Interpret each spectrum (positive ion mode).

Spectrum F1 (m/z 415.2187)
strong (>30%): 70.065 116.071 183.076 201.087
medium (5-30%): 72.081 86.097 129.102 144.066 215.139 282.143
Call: Ranked ion formulas (unconfirmed): C18H31N4O7+ 0.16. Small ions: 144.066 C6H10NO3+, 129.102 C6H13N2O+, 116.071 C5H10NO2+, 86.097 C5H12N+, 72.081 C4H10N+, 70.065 C4H8N+. Commonly read as 86.097 (leucine or isoleucine immonium), 70.065 (proline immonium), though other structures fit. Eluted at 1.7 min.

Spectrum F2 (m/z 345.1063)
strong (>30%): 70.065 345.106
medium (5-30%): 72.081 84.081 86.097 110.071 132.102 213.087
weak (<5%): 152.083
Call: Small ions: 132.102 C6H14NO2+, 110.071 C5H8N3+, 86.097 C5H12N+, 84.081 C5H10N+, 72.081 C4H10N+, 70.065 C4H8N+. Commonly read as 110.071 (histidine immonium), 86.097 (leucine or isoleucine immonium), 84.081 (lysine or pipecolate immonium), though other structures fit. Eluted at 1.7 min.

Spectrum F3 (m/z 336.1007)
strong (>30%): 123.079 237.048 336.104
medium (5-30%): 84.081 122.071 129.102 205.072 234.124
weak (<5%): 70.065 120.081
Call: Best ion formula, uncertain: C15H18N3O4S+. Eluted at 1.9 min.
Ranked candidates for C15H17N3O4S [M+H]+: Cc1nn(CC(=O)O)c(C)c1NS(=O)(=O)C=Cc1ccccc1: 0.10; ethyl 4-[(2,3-diaminophenyl)sulfamoyl]benzoate, CCOC(=O)c1ccc(S(=O)(=O)Nc2cccc(N)c2N)cc1: 0.07; not listed: 0.83
Fragment ions: 70.065 = C4H8N+; 84.081 = C5H10N+; 122.071 = C6H8N3+; 123.079 = C6H9N3+•; 129.102 = C6H13N2O+; 234.124 = C12H16N3O2+ (loss of C3H2O2S); 237.048 = C14H9N2S+ (loss of CH9NO4); 336.104 = C15H18N3O4S+ precursor

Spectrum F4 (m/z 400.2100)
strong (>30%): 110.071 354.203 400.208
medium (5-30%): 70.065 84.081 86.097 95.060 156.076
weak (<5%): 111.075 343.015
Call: Ranked ion formulas (unconfirmed): C19H26N7O3+ 0.09. Small ions: 156.076 C6H10N3O2+, 110.071 C5H8N3+, 95.060 C5H7N2+, 86.097 C5H12N+, 84.081 C5H10N+, 70.065 C4H8N+. Commonly read as 110.071 (histidine immonium), 86.097 (leucine or isoleucine immonium), 84.081 (lysine or pipecolate immonium), though other structures fit. Eluted at 2.0 min.

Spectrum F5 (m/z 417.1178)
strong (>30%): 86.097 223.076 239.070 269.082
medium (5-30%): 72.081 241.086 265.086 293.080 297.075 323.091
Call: Neutral losses: C6H8O6 to 241.086. Small ions: 86.097 C5H12N+, 72.081 C4H10N+. Commonly read as 86.097 (leucine or isoleucine immonium), though other structures fit. Eluted at 2.0 min.

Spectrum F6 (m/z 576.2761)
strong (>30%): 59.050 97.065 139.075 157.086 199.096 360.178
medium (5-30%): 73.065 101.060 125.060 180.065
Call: Ranked ion formulas (unconfirmed): C25H42N3O12+ 0.38. Small ions: 157.086 C8H13O3+, 125.060 C7H9O2+, 101.060 C5H9O2+, 97.065 C6H9O+, 73.065 C4H9O+, 59.050 C3H7O+. Eluted at 2.0 min.

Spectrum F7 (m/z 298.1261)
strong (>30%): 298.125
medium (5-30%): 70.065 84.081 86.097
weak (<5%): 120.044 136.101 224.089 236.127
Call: Ranked ion formulas (unconfirmed): C12H21NNaO6+ 0.19. Small ions: 86.097 C5H12N+, 84.081 C5H10N+, 70.065 C4H8N+. Commonly read as 86.097 (leucine or isoleucine immonium), 84.081 (lysine or pipecolate immonium), 70.065 (proline immonium), though other structures fit. Eluted at 2.1 min.

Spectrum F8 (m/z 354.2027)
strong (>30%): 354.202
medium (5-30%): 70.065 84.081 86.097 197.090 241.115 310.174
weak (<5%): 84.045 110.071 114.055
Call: Small ions: 114.055 C5H8NO2+, 110.071 C5H8N3+, 86.097 C5H12N+, 84.081 C5H10N+, 84.045 C4H6NO+, 70.065 C4H8N+. Commonly read as 110.071 (histidine immonium), 86.097 (leucine or isoleucine immonium), 84.081 (lysine or pipecolate immonium), though other structures fit. Eluted at 2.1 min.

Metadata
Sample origin: Mus musculus
Acquired on: Q Exactive
This injection: strain: C57BL/6N; social defeat: SHC; treatment: heat-killed Mycobacterium vaccae immunization (vs vehicle); method: C18 reverse phase, positive mode, Q Exactive; time: day 48; setting: normal light:dark cycle; latitude and longitude as deposited: 40.10 N, 107.25 W; material: feces
Project: ONR Primary - Stool
Accession: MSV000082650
